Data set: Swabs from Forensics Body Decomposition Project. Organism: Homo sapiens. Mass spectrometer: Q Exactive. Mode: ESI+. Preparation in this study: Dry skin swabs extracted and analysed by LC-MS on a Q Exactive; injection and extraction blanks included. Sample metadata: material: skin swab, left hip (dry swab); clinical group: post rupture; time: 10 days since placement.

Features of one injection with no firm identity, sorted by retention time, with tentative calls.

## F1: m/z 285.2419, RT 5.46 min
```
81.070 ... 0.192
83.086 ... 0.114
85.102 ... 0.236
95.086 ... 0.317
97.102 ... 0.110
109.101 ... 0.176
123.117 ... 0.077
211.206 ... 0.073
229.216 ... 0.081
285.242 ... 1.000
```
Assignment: Tentatively the lipid MG 14:0 (C17H34O4, [M+H-H2O]+). Estimated probability 0.67.
Annotated peaks: 81.070: C6H9+; 83.086: C6H11+; 85.102: C6H13+; 95.086: C7H11+ (C10H22O3 lost); 97.102: C7H13+ (C10H20O3 lost); 109.101: C8H13+ (C9H20O3 lost); 123.117: C9H15+ (C8H18O3 lost); 211.206: C14H27O+ (C3H6O2 lost); 229.216: C14H29O2+ (C3H4O lost); 285.242: precursor

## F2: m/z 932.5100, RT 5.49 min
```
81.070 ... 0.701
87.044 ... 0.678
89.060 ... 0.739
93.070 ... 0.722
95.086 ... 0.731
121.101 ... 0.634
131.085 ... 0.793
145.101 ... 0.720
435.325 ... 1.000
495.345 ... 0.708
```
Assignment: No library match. No confident formula. Low-mass fragments fit 145.101 C11H13+, 131.085 C10H11+, 121.101 C9H13+, 95.086 C7H11+, 93.070 C7H9+, 89.060 C4H9O2+, 87.044 C4H7O2+, 81.070 C6H9+. Often a marker: 89.060 (polyethylene glycol unit); isomers are possible.

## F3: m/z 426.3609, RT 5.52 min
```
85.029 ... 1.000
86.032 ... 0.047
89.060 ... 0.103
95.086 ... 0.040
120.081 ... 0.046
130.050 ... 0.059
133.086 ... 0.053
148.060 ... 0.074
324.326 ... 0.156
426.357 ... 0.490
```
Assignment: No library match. No confident formula. Low-mass fragments fit 130.050 C5H8NO3+, 89.060 C4H9O2+, 85.029 C4H5O2+.

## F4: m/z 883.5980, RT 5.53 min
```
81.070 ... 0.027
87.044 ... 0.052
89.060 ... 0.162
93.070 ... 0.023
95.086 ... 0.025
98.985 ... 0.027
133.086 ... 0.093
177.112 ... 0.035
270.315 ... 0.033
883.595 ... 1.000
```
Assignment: Ion formula probably C43H88NaO16+. This ion alone may not settle the call. Estimated probability 0.68.
Annotated peaks: 81.070: C6H9+; 87.044: C4H7O2+; 89.060: C4H9O2+; 93.070: C7H9+; 95.086: C7H11+; 177.112: C8H17O4+; 883.595: precursor

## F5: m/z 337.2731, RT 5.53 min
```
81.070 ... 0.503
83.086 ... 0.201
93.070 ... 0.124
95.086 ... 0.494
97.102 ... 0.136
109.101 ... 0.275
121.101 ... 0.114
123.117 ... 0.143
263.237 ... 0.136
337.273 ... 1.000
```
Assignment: Likely formula C21H38O4 ([M+H-H2O]+, ion C21H37O3+). Estimated probability 0.88.
Annotated peaks: 81.070: C6H9+; 83.086: C6H11+; 93.070: C7H9+; 95.086: C7H11+; 97.102: C7H13+; 109.101: C8H13+; 121.101: C9H13+; 123.117: C9H15+; 263.237: C18H31O+ (C3H6O2 lost); 337.273: precursor

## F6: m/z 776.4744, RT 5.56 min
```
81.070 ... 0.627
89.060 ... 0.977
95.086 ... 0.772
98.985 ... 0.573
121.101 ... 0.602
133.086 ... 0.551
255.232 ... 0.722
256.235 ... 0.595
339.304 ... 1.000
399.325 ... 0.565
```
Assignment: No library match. No confident formula. Low-mass fragments fit 121.101 C9H13+, 95.086 C7H11+, 89.060 C4H9O2+, 81.070 C6H9+. Often a marker: 89.060 (polyethylene glycol unit); isomers are possible.

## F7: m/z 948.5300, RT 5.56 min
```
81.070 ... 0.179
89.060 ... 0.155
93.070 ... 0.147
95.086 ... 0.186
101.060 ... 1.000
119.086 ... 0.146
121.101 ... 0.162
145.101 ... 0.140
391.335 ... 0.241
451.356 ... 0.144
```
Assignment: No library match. No confident formula. Low-mass fragments fit 145.101 C11H13+, 121.101 C9H13+, 119.086 C9H11+, 95.086 C7H11+, 93.070 C7H9+, 89.060 C4H9O2+, 81.070 C6H9+. Often a marker: 89.060 (polyethylene glycol unit); isomers are possible.

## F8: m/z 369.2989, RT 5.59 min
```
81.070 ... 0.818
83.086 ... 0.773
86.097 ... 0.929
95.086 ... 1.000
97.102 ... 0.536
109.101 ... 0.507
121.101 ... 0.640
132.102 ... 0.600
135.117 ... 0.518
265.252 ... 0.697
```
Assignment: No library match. No confident formula. Low-mass fragments fit 135.117 C10H15+, 121.101 C9H13+, 109.101 C8H13+, 97.102 C7H13+, 95.086 C7H11+, 86.097 C5H12N+, 83.086 C6H11+, 81.070 C6H9+. Often a marker: 86.097 (leucine or isoleucine immonium); isomers are possible.

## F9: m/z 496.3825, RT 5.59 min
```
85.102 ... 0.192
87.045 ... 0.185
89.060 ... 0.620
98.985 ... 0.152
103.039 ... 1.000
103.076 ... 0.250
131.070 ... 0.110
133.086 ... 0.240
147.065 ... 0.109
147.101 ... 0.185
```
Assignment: Tentatively CCCCCCCCCCCCCOCCOCCOCCOCCOCCOCC(=O)O or a related isomer (C25H50O8, [M+NH4]+). Class: Carboxylic acids and derivatives. Estimated probability 0.57.
Ranked candidates for C25H50O8 [M+NH4]+: CCCCCCCCCCCCCOCCOCCOCCOCCOCCOCC(=O)O (0.57); something else (0.43)
Annotated peaks: 85.102: C6H13+; 87.045: C4H7O2+; 89.060: C4H9O2+; 103.039: C4H7O3+; 103.076: C5H11O2+; 131.070: C6H11O3+; 147.065: C6H11O4+; 147.101: C7H15O3+

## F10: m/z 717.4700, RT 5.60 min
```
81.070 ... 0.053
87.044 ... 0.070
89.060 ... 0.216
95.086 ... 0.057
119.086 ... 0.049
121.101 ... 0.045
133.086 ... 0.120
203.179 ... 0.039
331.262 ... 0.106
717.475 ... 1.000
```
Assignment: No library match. No confident formula. Low-mass fragments fit 121.101 C9H13+, 119.086 C9H11+, 95.086 C7H11+, 89.060 C4H9O2+, 87.044 C4H7O2+, 81.070 C6H9+. Often a marker: 89.060 (polyethylene glycol unit); isomers are possible.

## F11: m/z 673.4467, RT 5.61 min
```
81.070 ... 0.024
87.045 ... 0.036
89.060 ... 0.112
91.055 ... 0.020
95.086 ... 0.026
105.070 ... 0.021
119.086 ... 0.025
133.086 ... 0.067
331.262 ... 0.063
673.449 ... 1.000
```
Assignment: Likely formula C34H66O11 ([M+Na]+, ion C34H66NaO11+). This ion alone may not settle the call. Estimated probability 0.87.
Annotated peaks: 81.070: C6H9+; 87.045: C4H7O2+; 89.060: C4H9O2+; 91.055: C7H7+; 95.086: C7H11+; 105.070: C8H9+; 119.086: C9H11+; 673.449: precursor

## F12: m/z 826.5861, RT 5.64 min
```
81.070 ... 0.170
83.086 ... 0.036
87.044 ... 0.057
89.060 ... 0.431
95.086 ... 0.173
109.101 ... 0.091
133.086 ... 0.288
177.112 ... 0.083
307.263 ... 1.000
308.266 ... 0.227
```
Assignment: Ion formula probably C40H85NNaO14+. This ion alone may not settle the call. Estimated probability 0.89.
Annotated peaks: 81.070: C6H9+; 87.044: C4H7O2+; 89.060: C4H9O2+; 95.086: C7H11+; 109.101: C8H13+; 177.112: C8H17O4+

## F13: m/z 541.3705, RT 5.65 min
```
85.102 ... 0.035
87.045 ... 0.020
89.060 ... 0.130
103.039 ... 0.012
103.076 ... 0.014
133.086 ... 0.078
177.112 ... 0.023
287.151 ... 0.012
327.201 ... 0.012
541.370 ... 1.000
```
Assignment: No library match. Formula candidates: C30H53O8+ 0.14. Low-mass fragments fit 103.039 C4H7O3+, 89.060 C4H9O2+, 87.045 C4H7O2+, 85.102 C6H13+. Often a marker: 89.060 (polyethylene glycol unit); isomers are possible.

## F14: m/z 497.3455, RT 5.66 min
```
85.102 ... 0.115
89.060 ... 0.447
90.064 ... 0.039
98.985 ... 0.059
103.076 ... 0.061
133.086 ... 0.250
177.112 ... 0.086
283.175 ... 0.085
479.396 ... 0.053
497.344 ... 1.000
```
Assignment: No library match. Formula candidates: C28H49O7+ 0.44. Low-mass fragments fit 89.060 C4H9O2+, 85.102 C6H13+. Often a marker: 89.060 (polyethylene glycol unit); isomers are possible.

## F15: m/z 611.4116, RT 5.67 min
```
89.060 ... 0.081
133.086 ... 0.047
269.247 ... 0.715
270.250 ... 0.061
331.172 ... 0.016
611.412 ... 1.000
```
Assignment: Likely formula C32H60O9 ([M+Na]+, ion C32H60NaO9+). Class: Fatty Acyls. This ion alone may not settle the call. Estimated probability 0.84.
Annotated peaks: 269.247: C17H33O2+; 611.412: precursor

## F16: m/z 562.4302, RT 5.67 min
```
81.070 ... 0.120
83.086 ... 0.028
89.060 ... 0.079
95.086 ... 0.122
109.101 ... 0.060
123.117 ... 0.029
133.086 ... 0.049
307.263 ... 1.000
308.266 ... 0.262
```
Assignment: Tentatively CCCCCC=CCC=CCCCCCCCC(=O)OCCOCCOCCOCCOCCOCCO or a related isomer (C30H56O8, [M+NH4]+). Class: Fatty Acyls. Estimated probability 0.64.
Ranked candidates for C30H56O8 [M+NH4]+: CCCCCC=CCC=CCCCCCCCC(=O)OCCOCCOCCOCCOCCOCCO (0.64); something else (0.36)
Annotated peaks: 81.070: C6H9+; 95.086: C7H11+; 109.101: C8H13+; 307.263: C20H35O2+

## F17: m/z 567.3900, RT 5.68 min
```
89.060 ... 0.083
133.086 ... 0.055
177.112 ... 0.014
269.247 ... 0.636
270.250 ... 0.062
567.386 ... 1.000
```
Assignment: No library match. Formula candidates: C32H55O8+ 0.40. Low-mass fragments fit 89.060 C4H9O2+.

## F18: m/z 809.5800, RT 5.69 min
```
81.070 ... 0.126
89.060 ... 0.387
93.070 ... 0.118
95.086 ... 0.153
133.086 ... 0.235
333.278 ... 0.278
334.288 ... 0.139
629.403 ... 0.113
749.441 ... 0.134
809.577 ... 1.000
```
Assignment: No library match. No confident formula. Low-mass fragments fit 95.086 C7H11+, 93.070 C7H9+, 89.060 C4H9O2+, 81.070 C6H9+. Often a marker: 89.060 (polyethylene glycol unit); isomers are possible.

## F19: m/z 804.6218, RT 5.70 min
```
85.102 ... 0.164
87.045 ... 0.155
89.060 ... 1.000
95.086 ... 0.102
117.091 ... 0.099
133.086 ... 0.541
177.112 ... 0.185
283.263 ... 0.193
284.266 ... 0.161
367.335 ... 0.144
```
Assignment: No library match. No confident formula. Low-mass fragments fit 95.086 C7H11+, 89.060 C4H9O2+, 87.045 C4H7O2+, 85.102 C6H13+. Often a marker: 89.060 (polyethylene glycol unit); isomers are possible.

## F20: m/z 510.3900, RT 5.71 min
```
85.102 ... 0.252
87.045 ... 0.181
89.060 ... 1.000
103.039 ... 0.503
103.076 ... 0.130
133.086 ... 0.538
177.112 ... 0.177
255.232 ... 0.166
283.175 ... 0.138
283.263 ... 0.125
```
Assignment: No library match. Formula candidates: C26H57NO6P+ 0.54. If right, neutral C26H56NO6P, [M+H]+. Under C26H57NO6P+: peaks explained: 283.263 C18H35O2+, 255.232 C16H31O2+, 103.076 C5H11O2+, 103.039 C4H7O3+, 87.045 C4H7O2+, 85.102 C6H13+.

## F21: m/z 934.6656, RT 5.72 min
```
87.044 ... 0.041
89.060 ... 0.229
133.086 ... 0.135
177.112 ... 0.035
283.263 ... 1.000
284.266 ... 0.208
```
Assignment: [M+NH4]+ of C46H92O17; probably CCCCCCCCCCCCCCCC(=O)OCCOCCOCCOCCOCCOCCOCCOCCOCCOCCOCCOCCOCCOCCOCCO or a near isomer. Class: Fatty Acyls. Estimated probability 0.71.
Ranked candidates for C46H92O17 [M+NH4]+: CCCCCCCCCCCCCCCC(=O)OCCOCCOCCOCCOCCOCCOCCOCCOCCOCCOCCOCCOCCOCCOCCO (0.71); something else (0.29)
Annotated peaks: 87.044: C4H7O2+; 89.060: C4H9O2+; 283.263: C18H35O2+

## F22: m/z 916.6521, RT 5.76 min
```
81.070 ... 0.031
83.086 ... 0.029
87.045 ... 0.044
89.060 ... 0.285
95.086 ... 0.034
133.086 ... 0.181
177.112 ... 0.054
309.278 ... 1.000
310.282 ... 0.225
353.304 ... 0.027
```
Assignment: [M+NH4]+ of C46H90O16; probably CCCCCCCCC=CCCCCCCCC(=O)OCCOCCOCCOCCOCCOCCOCCOCCOCCOCCOCCOCCOCCOCCO or a near isomer. Estimated probability 0.74.
Ranked candidates for C46H90O16 [M+NH4]+: CCCCCCCCC=CCCCCCCCC(=O)OCCOCCOCCOCCOCCOCCOCCOCCOCCOCCOCCOCCOCCOCCO (0.74); something else (0.26)
Annotated peaks: 87.045: C4H7O2+; 89.060: C4H9O2+; 177.112: C8H17O4+; 309.278: C20H37O2+

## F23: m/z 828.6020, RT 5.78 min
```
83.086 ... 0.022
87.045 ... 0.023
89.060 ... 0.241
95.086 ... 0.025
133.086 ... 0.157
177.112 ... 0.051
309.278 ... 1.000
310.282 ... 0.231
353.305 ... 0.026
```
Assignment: Tentatively CCCCCCCCC=CCCCCCCCC(=O)OCCOCCOCCOCCOCCOCCOCCOCCOCCOCCOCCOCCO or a related isomer (C42H82O14, [M+NH4]+). Estimated probability 0.69.
Ranked candidates for C42H82O14 [M+NH4]+: CCCCCCCCC=CCCCCCCCC(=O)OCCOCCOCCOCCOCCOCCOCCOCCOCCOCCOCCOCCO (0.69); something else (0.31)
Annotated peaks: 89.060: C4H9O2+; 177.112: C8H17O4+; 309.278: C20H37O2+

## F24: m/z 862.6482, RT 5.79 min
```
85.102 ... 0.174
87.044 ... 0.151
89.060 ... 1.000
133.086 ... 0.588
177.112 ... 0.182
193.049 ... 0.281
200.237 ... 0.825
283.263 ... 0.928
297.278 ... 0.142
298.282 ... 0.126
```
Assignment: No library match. No confident formula. Low-mass fragments fit 89.060 C4H9O2+, 87.044 C4H7O2+, 85.102 C6H13+. Often a marker: 89.060 (polyethylene glycol unit); isomers are possible.

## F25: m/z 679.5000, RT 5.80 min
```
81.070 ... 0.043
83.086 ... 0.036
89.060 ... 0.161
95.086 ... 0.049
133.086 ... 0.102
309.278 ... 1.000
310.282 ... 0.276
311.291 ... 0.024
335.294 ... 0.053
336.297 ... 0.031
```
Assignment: Tentatively CCCCCCCCC=CCCCCCCCC(=O)OCCOCCOCCOCCOCCOCCOCCOCCOCCO or a related isomer (C36H70O11, [M+H]+). Estimated probability 0.57.
Annotated peaks: 81.070: C6H9+; 89.060: C4H9O2+; 95.086: C7H11+; 309.278: C20H37O2+; 335.294: C22H39O2+

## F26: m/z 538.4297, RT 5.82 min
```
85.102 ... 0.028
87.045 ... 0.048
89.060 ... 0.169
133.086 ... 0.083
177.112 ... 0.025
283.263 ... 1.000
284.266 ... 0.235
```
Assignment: [M+NH4]+ of C28H56O8; probably CCCCCCCCCCCCCCCC(=O)OCCOCCOCCOCCOCCOCCO or a near isomer. Class: Fatty Acyls. Estimated probability 0.72.
Ranked candidates for C28H56O8 [M+NH4]+: CCCCCCCCCCCCCCCC(=O)OCCOCCOCCOCCOCCOCCO (0.72); something else (0.28)
Annotated peaks: 87.045: C4H7O2+; 283.263: C18H35O2+

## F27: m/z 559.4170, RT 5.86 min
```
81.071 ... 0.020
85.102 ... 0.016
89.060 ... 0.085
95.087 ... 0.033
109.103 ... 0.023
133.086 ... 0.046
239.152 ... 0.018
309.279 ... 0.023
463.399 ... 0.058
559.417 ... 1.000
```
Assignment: Ion formula probably C29H60NaO8+. This ion alone may not settle the call.

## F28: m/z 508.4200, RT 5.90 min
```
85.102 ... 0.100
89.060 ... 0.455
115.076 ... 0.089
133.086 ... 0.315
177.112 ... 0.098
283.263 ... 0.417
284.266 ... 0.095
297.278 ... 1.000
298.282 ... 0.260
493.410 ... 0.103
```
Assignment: Ion formula probably C27H58NO7+. Much of the strong signal is not assigned to this ion.

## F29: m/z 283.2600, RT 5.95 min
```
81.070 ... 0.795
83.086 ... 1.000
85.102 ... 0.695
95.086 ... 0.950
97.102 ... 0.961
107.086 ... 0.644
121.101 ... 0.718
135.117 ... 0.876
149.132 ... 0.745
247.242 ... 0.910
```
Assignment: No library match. No confident formula. Low-mass fragments fit 83.086 C6H11+, 81.070 C6H9+.

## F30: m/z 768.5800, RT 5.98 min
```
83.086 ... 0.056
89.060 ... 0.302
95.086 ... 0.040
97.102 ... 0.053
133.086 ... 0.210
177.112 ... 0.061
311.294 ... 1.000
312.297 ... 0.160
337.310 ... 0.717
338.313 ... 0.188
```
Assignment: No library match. No confident formula. Low-mass fragments fit 97.102 C7H13+, 89.060 C4H9O2+, 83.086 C6H11+. Often a marker: 89.060 (polyethylene glycol unit); isomers are possible.
